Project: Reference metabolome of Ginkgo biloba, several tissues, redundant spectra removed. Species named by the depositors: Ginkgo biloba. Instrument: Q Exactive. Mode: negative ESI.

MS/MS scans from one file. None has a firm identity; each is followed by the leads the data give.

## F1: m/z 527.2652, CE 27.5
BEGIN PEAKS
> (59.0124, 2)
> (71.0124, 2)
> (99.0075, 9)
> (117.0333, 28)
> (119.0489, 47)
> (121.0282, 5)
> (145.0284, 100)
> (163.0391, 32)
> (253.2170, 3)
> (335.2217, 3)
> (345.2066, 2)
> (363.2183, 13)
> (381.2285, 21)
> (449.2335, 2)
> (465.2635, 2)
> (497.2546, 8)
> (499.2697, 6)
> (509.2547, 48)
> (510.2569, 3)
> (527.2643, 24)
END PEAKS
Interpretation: Composition C30H39O8-; not identified further.

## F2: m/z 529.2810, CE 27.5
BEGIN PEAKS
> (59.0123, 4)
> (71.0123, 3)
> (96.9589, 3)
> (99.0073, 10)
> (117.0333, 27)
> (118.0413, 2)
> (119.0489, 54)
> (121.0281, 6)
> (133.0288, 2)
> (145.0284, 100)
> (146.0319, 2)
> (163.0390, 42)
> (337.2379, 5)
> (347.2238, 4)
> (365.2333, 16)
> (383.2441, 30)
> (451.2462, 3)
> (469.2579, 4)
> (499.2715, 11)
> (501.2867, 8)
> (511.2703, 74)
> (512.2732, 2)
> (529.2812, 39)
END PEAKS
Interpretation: Composition C30H41O8-; not identified further.

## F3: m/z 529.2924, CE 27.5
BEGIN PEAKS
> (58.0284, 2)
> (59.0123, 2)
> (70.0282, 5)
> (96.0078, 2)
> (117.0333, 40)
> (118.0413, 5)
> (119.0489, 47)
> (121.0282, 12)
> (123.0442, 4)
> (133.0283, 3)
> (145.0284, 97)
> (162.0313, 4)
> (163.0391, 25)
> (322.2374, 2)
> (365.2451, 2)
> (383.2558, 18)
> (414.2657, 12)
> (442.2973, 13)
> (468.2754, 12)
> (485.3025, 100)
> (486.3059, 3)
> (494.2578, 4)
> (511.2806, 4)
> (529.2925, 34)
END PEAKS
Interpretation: Neutral losses: CO2 to 485.3025. Small ions: 118.0413 C6H4N3-. Ranked ion formulas (unconfirmed): C30H37N6O3-, score 0.20. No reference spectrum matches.
